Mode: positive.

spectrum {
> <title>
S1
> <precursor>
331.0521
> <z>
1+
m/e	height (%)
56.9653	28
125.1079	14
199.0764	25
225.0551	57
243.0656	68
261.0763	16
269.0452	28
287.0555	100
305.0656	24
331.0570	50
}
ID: By mass alone: 125.1079 C7H13N2+. tR 3.5 min.

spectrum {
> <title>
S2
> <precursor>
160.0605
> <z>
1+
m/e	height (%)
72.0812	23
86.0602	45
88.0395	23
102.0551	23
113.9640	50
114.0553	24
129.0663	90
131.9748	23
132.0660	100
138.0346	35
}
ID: The ion is C6H10NO4+. tR 3.7 min.
Structure candidates, most likely first: N-(2-hydroxyethyl)iminodiacetic acid, O=C(O)CN(CCO)CC(=O)O as [M+H-H2O]+, p=26%; 2-(2-oxomorpholin-4-yl)acetic acid, O=C(O)CN1CCOC(=O)C1 as [M+H]+, p=5%; something else, p=69%
Annotated peaks: 132.0660: C5H10NO3+ (loss of CO); 114.0553: C5H8NO2+ (loss of CH2O2); 102.0551: C4H8NO2+ (loss of C2H2O2); 88.0395: C3H6NO2+ (loss of C3H4O2); 86.0602: C4H8NO+ (loss of C2H2O3); 72.0812: C4H10N+ (loss of C2O4)

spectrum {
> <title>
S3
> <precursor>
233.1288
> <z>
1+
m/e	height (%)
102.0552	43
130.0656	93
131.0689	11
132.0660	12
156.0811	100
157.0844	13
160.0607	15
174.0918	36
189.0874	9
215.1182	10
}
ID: Tentatively N-acetyl-l-tryptophanol, CC(=O)NC(CO)Cc1c[nH]c2ccccc12 or a related isomer (C13H16N2O2, [M+H]+). tR 3.7 min.
Structure candidates for C13H16N2O2 [M+H]+, most likely first: N-acetyl-l-tryptophanol, CC(=O)NC(CO)Cc1c[nH]c2ccccc12, p=39%; something else, p=61%
Annotated peaks: 215.1182: C13H15N2O+ (loss of H2O); 174.0918: C11H12NO+ (loss of C2H5NO); 156.0811: C11H10N+ (loss of C2H7NO2); 130.0656: C9H8N+; 102.0552: C4H8NO2+

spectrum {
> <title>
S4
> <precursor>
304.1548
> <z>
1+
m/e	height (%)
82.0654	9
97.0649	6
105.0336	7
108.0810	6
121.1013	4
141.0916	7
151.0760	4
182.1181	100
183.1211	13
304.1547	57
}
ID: [M+H]+ of C17H21NO4, probably Cocaine, COC(=O)C1C(OC(=O)c2ccccc2)CC2CCC1N2C. tR 3.8 min.
Structure candidates for C17H21NO4 [M+H]+, most likely first: Cocaine, COC(=O)C1C(OC(=O)c2ccccc2)CC2CCC1N2C, p=87%; something else, p=13%
Annotated peaks: 304.1547: C17H22NO4+ (precursor); 182.1181: C10H16NO2+ (*C1CC2CCC(C1C(=O)OC)N2C); 151.0760: C9H11O2+; 141.0916: C8H13O2+; 121.1013: C9H13+; 108.0810: C7H10N+; 105.0336: C7H5O+ benzoyl; 97.0649: C6H9O+; 82.0654: C5H8N+

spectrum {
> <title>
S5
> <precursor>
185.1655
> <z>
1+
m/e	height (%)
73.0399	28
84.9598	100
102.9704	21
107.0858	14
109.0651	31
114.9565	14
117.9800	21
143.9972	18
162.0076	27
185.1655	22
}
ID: Ion formula probably C10H21N2O+. The call may need more than this one scan. Much of the strong signal is not assigned to this ion. tR 3.8 min.

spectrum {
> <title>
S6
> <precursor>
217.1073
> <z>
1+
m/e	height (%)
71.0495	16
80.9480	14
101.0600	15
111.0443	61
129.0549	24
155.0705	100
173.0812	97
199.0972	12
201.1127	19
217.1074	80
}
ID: Tentatively Lactone G (AA-DEG), O=C1CCCCC(=O)OCCOCCO1 (C10H16O5, [M+H]+). tR 3.8 min.
Structure candidates for C10H16O5 [M+H]+, most likely first: Lactone G (AA-DEG), O=C1CCCCC(=O)OCCOCCO1, p=60%; something else, p=40%
Annotated peaks: 217.1074: C10H17O5+ (precursor); 199.0972: C10H15O4+ (loss of H2O); 173.0812: C8H13O4+ (loss of C2H4O); 155.0705: C8H11O3+ (loss of C2H6O2); 129.0549: C6H9O3+ (loss of C4H8O2); 111.0443: C6H7O2+; 101.0600: C5H9O2+; 71.0495: C4H7O+

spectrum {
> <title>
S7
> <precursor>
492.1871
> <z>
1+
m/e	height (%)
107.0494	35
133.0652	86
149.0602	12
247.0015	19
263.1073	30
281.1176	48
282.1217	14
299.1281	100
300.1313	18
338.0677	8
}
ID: Tentatively Enterolactone 3''-glucuronide, O=C1OCC(Cc2cccc(OC3OC(C(=O)O)C(O)C(O)C3O)c2)C1Cc1cccc(O)c1 or a related isomer (C24H26O10, [M+NH4]+). tR 4.1 min.
Structure candidates for C24H26O10 [M+NH4]+, most likely first: Enterolactone 3''-glucuronide, O=C1OCC(Cc2cccc(OC3OC(C(=O)O)C(O)C(O)C3O)c2)C1Cc1cccc(O)c1, p=26%; Enterolactone 3'-glucuronide, O=C1OCC(Cc2cccc(O)c2)C1Cc1cccc(OC2OC(C(=O)O)C(O)C(O)C2O)c1, p=24%; something else, p=50%
Annotated peaks: 299.1281: C18H19O4+; 281.1176: C18H17O3+; 263.1073: C18H15O2+; 149.0602: C9H9O2+; 133.0652: C9H9O+; 107.0494: C7H7O+

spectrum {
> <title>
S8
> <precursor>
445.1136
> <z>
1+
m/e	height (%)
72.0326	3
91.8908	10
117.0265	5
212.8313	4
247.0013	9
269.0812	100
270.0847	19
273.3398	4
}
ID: C22H21O10+; most likely C22H20O10 as [M+H]+. No structure assigned. tR 4.1 min.
Structure candidates for C22H20O10 [M+H]+, most likely first: Formononetin 7-O-glucuronide, COc1ccc(-c2coc3cc(OC4OC(C(=O)O)C(O)C(O)C4O)ccc3c2=O)cc1, p=18%; formononetin 7-glucuronide, COc1ccc(-c2cc(=O)c3ccc(OC4OC(C(=O)O)C(O)C(O)C4O)cc3o2)cc1, p=3%; something else, p=79%
Annotated peaks: 269.0812: C16H13O4+

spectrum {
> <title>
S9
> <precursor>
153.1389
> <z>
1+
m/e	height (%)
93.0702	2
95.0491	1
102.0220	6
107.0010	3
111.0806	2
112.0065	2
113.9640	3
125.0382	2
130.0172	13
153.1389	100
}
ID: The ion is C9H17N2+. Another ion of the same compound would help confirm this. tR 4.2 min.

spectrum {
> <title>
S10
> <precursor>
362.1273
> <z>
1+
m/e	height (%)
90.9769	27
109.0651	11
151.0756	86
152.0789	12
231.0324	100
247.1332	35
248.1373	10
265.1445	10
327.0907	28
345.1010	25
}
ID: Precursor loses NH3 to 345.1010, H2O + NH3 to 327.0907. By mass alone: 109.0651 C7H9O+. tR 4.2 min.

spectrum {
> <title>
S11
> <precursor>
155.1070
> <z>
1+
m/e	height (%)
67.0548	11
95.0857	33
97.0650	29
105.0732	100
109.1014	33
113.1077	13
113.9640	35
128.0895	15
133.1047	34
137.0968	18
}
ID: C9H15O2+; most likely C9H14O2 as [M+H]+. No structure assigned. Much of the strong signal is not assigned to this ion. tR 4.3 min.

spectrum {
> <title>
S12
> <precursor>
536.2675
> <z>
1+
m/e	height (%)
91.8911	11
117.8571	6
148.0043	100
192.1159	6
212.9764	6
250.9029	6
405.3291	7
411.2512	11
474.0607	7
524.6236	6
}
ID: Ion formula probably C26H43NNaO7S+. tR 4.3 min.
Structure candidates for C26H43NO7S [M+Na]+, most likely first: 7-oxo-taurodeoxycholate, CC(CCC(=O)NCCS(=O)(=O)O)C1CCC2C3C(=O)CC4CC(O)CCC4(C)C3CC(O)C12C, p=30%; CC(CCC(=O)NCCS(=O)(=O)O)C1CCC2C3C(O)CC4CC(=O)CCC4(C)C3CC(O)C12C, p=5%; CC(CCC(=O)NCCS(=O)(=O)O)C1CCC2C3C(O)CC4CC(O)CCC4(C)C3CC(=O)C12C, p=3%; something else, p=62%
Annotated peaks: 411.2512: C24H36NaO4+; 148.0043: C2H7NNaO3S+

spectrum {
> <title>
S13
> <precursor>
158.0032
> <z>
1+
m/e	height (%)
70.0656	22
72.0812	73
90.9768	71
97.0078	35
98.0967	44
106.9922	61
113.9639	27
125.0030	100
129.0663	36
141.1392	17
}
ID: Unknown. tR 4.5 min.

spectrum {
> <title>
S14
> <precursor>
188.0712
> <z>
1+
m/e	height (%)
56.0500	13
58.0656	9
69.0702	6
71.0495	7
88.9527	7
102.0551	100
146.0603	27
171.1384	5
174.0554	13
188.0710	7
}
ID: Precursor loses C2H2O to 146.0603. Tentative formulas, best first: C11H10NO2+ (64% of fragment height). Under C11H10NO2+: fragment formulas: 174.0554 C10H8NO2+, 146.0603 C9H8NO+, 56.0500 C3H6N+. tR 4.6 min.

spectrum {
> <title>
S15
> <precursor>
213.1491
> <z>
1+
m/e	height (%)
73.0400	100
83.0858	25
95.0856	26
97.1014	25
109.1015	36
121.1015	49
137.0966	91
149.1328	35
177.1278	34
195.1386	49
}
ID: C12H21O3+; most likely C12H20O3 as [M+H]+. No structure assigned. tR 4.8 min.
Annotated peaks: 195.1386: C12H19O2+ (loss of H2O); 177.1278: C12H17O+ (loss of 2 H2O); 149.1328: C11H17+ (loss of CH2O2 + H2O); 137.0966: C9H13O+ (loss of C3H8O2); 121.1015: C9H13+ (loss of C3H8O3); 109.1015: C8H13+; 97.1014: C7H13+; 95.0856: C7H11+; 83.0858: C6H11+

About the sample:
Species: Rattus norvegicus
Acquired on: Q Exactive
Sample: sex: female
Title: Nicotine Feeding Response Metabolomics
Accession: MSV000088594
